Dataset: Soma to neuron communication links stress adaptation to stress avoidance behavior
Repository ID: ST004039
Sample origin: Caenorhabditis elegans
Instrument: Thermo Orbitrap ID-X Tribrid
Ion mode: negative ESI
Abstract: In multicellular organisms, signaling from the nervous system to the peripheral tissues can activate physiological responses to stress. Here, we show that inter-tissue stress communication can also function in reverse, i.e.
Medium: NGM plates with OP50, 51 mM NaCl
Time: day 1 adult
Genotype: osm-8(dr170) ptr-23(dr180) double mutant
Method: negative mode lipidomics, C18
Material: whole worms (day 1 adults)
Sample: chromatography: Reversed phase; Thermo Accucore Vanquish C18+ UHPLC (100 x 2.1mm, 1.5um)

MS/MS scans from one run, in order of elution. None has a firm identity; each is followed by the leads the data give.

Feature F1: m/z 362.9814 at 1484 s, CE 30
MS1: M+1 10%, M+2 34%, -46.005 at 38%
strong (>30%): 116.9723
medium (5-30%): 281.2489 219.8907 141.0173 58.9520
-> Reads as salt cluster ion (C8H12O8ClNa4-). Estimated probability 0.92.

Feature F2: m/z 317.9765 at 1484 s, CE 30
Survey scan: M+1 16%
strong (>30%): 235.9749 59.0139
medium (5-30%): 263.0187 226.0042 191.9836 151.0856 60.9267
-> Reads as salt cluster ion (C6H11NO8PNaK-). A better scan would help confirm this. Estimated probability 0.93.

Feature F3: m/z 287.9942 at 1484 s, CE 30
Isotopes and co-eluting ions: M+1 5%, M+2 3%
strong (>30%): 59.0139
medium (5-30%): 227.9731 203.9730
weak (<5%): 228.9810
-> Candidate ion formulas, none certain: C8H8N3O5P2-, score 0.64; C6H11NO8PS-, score 0.17. Top candidate: [M-H]- of C8H9N3O5P2. Assuming C8H8N3O5P2-: fragments: 227.9731 C6H4N3O3P2-, 203.9730 C4H4N3O3P2-, 59.0139 C2H3O2-. Mass differences fit C2H4O2 to 227.9731.

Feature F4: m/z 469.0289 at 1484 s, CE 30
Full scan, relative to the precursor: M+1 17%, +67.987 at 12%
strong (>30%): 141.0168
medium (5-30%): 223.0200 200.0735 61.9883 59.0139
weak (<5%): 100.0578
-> Reads as salt cluster ion (C12H18O12Na5-). Estimated probability 0.92.

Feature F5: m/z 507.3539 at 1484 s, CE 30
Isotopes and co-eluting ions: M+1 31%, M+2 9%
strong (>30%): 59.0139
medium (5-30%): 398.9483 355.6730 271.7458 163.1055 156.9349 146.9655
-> Candidate ion formulas, none certain: C26H51O9-, score 0.19.

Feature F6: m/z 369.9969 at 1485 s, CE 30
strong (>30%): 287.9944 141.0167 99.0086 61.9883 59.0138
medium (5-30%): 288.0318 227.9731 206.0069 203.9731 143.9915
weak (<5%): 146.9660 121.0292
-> Reads as magnesium adduct ion (MgC16H9NO6Cl-). Estimated probability 0.51. The spectrum may be mixed.

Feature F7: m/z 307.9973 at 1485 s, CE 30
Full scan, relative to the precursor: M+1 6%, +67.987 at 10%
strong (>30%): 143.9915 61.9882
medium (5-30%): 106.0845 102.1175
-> Reads as salt cluster ion (C6H9NO9Na3-). Estimated probability 0.96.

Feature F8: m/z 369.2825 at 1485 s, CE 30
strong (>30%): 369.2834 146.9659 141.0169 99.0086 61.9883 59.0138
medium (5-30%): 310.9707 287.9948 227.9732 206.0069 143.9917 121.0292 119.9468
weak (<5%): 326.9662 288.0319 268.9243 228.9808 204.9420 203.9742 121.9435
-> Not annotated. The spectrum may be mixed.

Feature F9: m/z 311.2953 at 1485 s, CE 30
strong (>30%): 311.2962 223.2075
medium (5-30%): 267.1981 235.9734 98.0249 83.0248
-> Ion C20H39O2-, likely [M-H]- of C20H40O2; structure open. The spectrum may be mixed.

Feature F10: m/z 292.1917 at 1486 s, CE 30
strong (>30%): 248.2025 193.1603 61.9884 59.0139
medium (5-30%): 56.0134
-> Best ion formula, uncertain: C17H26NO3-. Another ion of the same compound would help confirm this. Estimated probability 0.81. The spectrum may be mixed.
Peak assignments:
- 248.2025 C16H26NO- (loss of CO2)
- 193.1603 C13H21O- (loss of C4H5NO2)
- 59.0139 C2H3O2-
- 56.0134 C2H2NO-

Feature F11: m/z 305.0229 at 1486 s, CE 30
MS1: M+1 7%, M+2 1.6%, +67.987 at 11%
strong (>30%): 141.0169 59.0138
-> Reads as salt cluster ion (C8H12O8Na3-). Estimated probability 0.97.

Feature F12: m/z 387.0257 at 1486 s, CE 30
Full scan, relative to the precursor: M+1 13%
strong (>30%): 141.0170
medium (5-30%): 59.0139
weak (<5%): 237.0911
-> Reads as salt cluster ion (C10H15O10Na4-). Estimated probability 0.89.

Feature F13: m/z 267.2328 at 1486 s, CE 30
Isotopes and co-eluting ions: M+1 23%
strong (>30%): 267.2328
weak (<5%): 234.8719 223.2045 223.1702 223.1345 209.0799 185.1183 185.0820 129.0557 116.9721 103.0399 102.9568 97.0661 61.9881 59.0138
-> Best ion formula, uncertain: C17H31O2-.

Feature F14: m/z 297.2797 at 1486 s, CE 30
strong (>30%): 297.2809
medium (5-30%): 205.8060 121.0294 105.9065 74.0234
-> Best ion formula, uncertain: C19H37O2-. The spectrum may be mixed.

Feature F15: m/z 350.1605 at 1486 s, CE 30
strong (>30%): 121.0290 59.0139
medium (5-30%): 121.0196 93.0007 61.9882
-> Best ion formula, uncertain: C18H24NO6-. Estimated probability 0.89. The spectrum may be mixed.
Peak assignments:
- 121.0290 C7H5O2-
- 59.0139 C2H3O2-

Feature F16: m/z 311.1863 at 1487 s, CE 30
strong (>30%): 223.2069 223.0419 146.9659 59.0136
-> Best ion formula, uncertain: C17H27O5-. Estimated probability 0.90. The spectrum may be mixed.
Peak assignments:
- 223.2069 C15H27O- (loss of C2O4)
- 59.0136 C2H3O2-

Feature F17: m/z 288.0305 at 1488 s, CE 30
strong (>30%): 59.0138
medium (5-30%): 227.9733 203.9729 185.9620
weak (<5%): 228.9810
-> Candidate ion formulas, none certain: C7H15NO7PS-, score 0.11. The spectrum may be mixed.

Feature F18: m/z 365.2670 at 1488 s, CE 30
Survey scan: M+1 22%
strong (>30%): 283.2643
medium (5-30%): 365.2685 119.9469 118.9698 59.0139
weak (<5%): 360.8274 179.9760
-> Best ion formula, uncertain: C20H38NaO4-. Another ion of the same compound would help confirm this. Estimated probability 0.74.
Peak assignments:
- 365.2685 precursor
- 283.2643 C18H35O2- (loss of C2H3NaO2)
- 59.0139 C2H3O2-

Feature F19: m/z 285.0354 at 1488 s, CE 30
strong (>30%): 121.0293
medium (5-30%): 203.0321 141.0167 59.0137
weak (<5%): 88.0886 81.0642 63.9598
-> Candidate ion formulas, none certain: C10H9N2O8-, score 0.10. The spectrum may be mixed.
